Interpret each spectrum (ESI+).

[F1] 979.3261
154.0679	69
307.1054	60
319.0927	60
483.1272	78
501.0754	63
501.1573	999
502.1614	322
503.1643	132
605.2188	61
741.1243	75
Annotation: The ion is C40H60NaO26+. A better scan would help confirm this. Retention time: 132 s.
Peak formulas, by exact mass: 605.2188 C28H38NaO13+ | 319.0927 C18H16NaO4+

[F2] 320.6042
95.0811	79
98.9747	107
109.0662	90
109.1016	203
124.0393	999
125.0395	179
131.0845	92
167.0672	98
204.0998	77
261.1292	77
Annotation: Fragments with one fitting formula: 109.1016 C8H13+. No confident formula. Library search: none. Retention time: 163 s.

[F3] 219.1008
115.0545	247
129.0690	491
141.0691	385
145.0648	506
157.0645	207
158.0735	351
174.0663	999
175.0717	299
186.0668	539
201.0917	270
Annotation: The ion is C13H15O3+. Retention time: 164 s.
Peak formulas, by exact mass: 201.0917 C13H13O2+ (H2O lost) | 186.0668 C12H10O2+• | 158.0735 C11H10O+• | 157.0645 C11H9O+ (C2H6O2 lost) | 145.0648 C10H9O+ (C3H6O2 lost) | 141.0691 C11H9+ (C2H6O3 lost) | 129.0690 C10H9+ (C3H6O3 lost) | 115.0545 C9H7+
Candidates for C13H16O4 [M+H-H2O]+, with the chance of each: COc1cc(C2OCC3COCC32)ccc1O 36% | COc1ccc(C2OCC3COCC32)cc1O 10% | COc1c(O)cccc1C1OCC2COCC21 4% | not listed 50%

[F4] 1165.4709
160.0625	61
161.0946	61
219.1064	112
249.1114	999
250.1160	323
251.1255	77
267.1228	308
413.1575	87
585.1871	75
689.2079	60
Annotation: Tentatively COc1cc(CC2COC(c3cc(OC)c(O)c(OC)c3)C2COC2OC(CO)C(O)C(O)C2O)cc(OC)c1O or a related isomer (C28H38O13, [2M+H]+). This ion alone may not settle the call. Retention time: 164 s.
Peak formulas, by exact mass: 689.2079 C33H37O16+ | 413.1575 C23H25O7+ | 267.1228 C14H19O5+ | 249.1114 C14H17O4+

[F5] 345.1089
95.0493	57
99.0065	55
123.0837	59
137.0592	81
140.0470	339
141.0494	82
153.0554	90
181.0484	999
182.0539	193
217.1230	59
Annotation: Fragments with one fitting formula: 153.0554 C8H9O3+. No confident formula. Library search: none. Retention time: 165 s.

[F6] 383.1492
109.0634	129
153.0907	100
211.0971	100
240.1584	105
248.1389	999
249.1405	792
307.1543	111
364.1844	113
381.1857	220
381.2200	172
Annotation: The ion is C22H23O6+. This ion alone may not settle the call. Retention time: 186 s.

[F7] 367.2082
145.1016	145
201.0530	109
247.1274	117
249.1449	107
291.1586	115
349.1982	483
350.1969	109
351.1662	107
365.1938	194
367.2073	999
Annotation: Best ion formula, uncertain: C18H32NaO6+. A better scan would help confirm this. Retention time: 193 s.

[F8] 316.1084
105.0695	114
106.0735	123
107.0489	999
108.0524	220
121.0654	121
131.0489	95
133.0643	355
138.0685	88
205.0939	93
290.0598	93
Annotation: Fragments with one fitting formula: 121.0654 C8H9O+, 105.0695 C8H9+. No confident formula. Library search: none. Retention time: 220 s.

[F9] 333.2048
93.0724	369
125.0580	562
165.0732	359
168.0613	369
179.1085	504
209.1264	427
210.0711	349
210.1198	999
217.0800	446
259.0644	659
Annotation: Best ion formula, uncertain: C20H29O4+. A better scan would help confirm this. Much of the strong signal is not assigned to this ion. Retention time: 228 s.

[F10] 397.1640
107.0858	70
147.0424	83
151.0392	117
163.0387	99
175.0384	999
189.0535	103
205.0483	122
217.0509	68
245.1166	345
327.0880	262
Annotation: Best ion formula, uncertain: C23H25O6+. Retention time: 255 s.
Peak formulas, by exact mass: 327.0880 C18H15O6+ (C5H10 lost) | 245.1166 C15H17O3+ | 217.0509 C12H9O4+ | 205.0483 C11H9O4+ | 189.0535 C11H9O3+ | 175.0384 C10H7O3+ | 163.0387 C9H7O3+ | 151.0392 C8H7O3+ | 107.0858 C8H11+

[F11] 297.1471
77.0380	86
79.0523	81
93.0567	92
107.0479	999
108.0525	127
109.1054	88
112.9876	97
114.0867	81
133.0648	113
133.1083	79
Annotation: The ion is C19H21O3+. A better scan would help confirm this. Retention time: 264 s.

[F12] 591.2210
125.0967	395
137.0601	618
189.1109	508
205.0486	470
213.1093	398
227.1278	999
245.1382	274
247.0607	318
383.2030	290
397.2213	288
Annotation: Fragments with one fitting formula: 125.0967 C8H13O+. No confident formula. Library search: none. Retention time: 313 s.

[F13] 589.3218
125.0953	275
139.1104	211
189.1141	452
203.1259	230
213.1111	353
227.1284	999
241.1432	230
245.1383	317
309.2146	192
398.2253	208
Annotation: Best ion formula, uncertain: C29H49O12+. A better scan would help confirm this. Retention time: 319 s.

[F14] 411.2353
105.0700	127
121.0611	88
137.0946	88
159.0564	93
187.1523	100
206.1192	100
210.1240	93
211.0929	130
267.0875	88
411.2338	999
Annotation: Best ion formula, uncertain: C20H36NaO7+. This ion alone may not settle the call. Retention time: 330 s.

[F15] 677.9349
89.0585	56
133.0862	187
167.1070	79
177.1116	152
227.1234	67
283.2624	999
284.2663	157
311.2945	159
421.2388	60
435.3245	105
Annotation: Fragments with one fitting formula: 133.0862 C6H13O3+. Commonly read as 133.0862 (polyethylene glycol unit), though other structures fit. No confident formula. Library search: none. Retention time: 412 s.

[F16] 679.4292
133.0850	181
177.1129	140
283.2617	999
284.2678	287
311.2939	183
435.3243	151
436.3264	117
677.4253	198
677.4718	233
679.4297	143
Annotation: No confident formula. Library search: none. Retention time: 413 s.

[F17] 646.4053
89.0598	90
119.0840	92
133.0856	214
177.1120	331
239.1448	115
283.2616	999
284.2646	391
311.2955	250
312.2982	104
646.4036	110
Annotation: Fragments with one fitting formula: 89.0598 C4H9O2+. No confident formula. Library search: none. Retention time: 414 s.

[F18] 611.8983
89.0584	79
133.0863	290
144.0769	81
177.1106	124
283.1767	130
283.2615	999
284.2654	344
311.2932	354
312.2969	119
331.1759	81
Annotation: Fragments with one fitting formula: 133.0863 C6H13O3+. Commonly read as 133.0863 (polyethylene glycol unit), though other structures fit. No confident formula. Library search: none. Retention time: 415 s.

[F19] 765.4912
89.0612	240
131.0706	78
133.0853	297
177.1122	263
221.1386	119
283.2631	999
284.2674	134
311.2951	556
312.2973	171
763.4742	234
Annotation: Fragments with one fitting formula: 131.0706 C6H11O3+. No confident formula. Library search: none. Retention time: 417 s.

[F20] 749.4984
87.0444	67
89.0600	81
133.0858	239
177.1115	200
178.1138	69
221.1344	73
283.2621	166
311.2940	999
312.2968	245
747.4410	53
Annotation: Fragments with one fitting formula: 89.0600 C4H9O2+, 87.0444 C4H7O2+. No confident formula. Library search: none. Retention time: 419 s.

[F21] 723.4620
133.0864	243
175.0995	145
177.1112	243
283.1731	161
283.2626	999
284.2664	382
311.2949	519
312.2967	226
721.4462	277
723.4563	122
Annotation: Fragments with one fitting formula: 133.0864 C6H13O3+. Commonly read as 133.0864 (polyethylene glycol unit), though other structures fit. No confident formula. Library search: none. Retention time: 419 s.

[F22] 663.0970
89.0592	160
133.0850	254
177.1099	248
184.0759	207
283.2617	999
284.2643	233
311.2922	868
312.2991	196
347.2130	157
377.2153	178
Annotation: Fragments with one fitting formula: 89.0592 C4H9O2+. Commonly read as 89.0592 (polyethylene glycol unit), though other structures fit. No confident formula. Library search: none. Retention time: 422 s.

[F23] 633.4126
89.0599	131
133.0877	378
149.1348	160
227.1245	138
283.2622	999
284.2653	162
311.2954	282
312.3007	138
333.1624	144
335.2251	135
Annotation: Fragments with one fitting formula: 89.0599 C4H9O2+. No confident formula. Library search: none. Retention time: 424 s.

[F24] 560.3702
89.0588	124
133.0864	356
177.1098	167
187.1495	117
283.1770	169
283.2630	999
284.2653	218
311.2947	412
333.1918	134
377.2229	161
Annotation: Fragments with one fitting formula: 133.0864 C6H13O3+, 89.0588 C4H9O2+. Commonly read as 133.0864 (polyethylene glycol unit), though other structures fit. No confident formula. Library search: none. Retention time: 426 s.

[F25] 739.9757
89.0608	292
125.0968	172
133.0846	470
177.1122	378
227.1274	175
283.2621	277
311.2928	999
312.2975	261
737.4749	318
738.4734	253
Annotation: Fragments with one fitting formula: 125.0968 C8H13O+, 89.0608 C4H9O2+. Commonly read as 89.0608 (polyethylene glycol unit), though other structures fit. No confident formula. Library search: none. Retention time: 438 s.

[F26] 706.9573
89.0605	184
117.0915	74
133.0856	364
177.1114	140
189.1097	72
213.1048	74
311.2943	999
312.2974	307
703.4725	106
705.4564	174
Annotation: Fragments with one fitting formula: 117.0915 C6H13O2+, 89.0605 C4H9O2+. Commonly read as 89.0605 (polyethylene glycol unit), though other structures fit. No confident formula. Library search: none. Retention time: 440 s.

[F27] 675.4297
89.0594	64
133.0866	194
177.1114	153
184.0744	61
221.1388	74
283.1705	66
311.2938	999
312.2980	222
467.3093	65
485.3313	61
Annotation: Fragments with one fitting formula: 133.0866 C6H13O3+, 89.0594 C4H9O2+. Commonly read as 133.0866 (polyethylene glycol unit), though other structures fit. No confident formula. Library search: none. Retention time: 441 s.

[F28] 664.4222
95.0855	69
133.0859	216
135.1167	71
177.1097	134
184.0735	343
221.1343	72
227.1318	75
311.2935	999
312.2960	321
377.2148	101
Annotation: Fragments with one fitting formula: 135.1167 C10H15+, 95.0855 C7H11+. No confident formula. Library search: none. Retention time: 441 s.

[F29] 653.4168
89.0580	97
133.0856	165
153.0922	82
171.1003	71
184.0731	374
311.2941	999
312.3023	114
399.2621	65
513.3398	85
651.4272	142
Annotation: No confident formula. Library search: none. Retention time: 443 s.

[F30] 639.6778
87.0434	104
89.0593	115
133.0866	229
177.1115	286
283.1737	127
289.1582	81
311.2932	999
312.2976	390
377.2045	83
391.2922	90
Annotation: Fragments with one fitting formula: 133.0866 C6H13O3+, 89.0593 C4H9O2+, 87.0434 C4H7O2+. Commonly read as 133.0866 (polyethylene glycol unit), though other structures fit. No confident formula. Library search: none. Retention time: 443 s.

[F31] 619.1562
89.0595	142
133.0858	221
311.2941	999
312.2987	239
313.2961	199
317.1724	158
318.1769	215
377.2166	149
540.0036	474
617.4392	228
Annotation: Fragments with one fitting formula: 89.0595 C4H9O2+. No confident formula. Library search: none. Retention time: 444 s.

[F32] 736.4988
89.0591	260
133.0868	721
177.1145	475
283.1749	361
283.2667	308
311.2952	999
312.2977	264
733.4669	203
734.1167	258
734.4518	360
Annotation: Fragments with one fitting formula: 133.0868 C6H13O3+, 89.0591 C4H9O2+. Commonly read as 133.0868 (polyethylene glycol unit), 89.0591 (polyethylene glycol unit), though other structures fit. No confident formula. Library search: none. Retention time: 448 s.

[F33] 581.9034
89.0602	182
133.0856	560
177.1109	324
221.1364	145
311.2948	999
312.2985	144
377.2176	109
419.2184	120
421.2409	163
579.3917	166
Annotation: Fragments with one fitting formula: 89.0602 C4H9O2+. Commonly read as 89.0602 (polyethylene glycol unit), though other structures fit. No confident formula. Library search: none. Retention time: 456 s.

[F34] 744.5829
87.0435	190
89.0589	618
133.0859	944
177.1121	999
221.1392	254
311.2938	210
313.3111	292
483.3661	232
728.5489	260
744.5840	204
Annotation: Best ion formula, uncertain: C38H82NO12+. Class: Organooxygen compounds. Retention time: 467 s.
Peak formulas, by exact mass: 744.5840 C38H82NO12+ precursor | 728.5489 C37H78NO12+ (CH4 lost) | 313.3111 C20H41O2+ | 311.2938 C20H39O2+ | 221.1392 C10H21O5+ | 177.1121 C8H17O4+ | 133.0859 C6H13O3+ | 89.0589 C4H9O2+ | 87.0435 C4H7O2+

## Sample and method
Sample origin: Homo sapiens
Instrument: maXis
Study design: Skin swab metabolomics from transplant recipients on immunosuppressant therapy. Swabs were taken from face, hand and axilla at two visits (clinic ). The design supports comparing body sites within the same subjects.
Side: Left
Clinical group: transplant recipients, chronic illness
Method: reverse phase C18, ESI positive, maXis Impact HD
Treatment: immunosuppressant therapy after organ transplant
Time: lab visit
Extract: methanol 100%
Material: face skin swab
Data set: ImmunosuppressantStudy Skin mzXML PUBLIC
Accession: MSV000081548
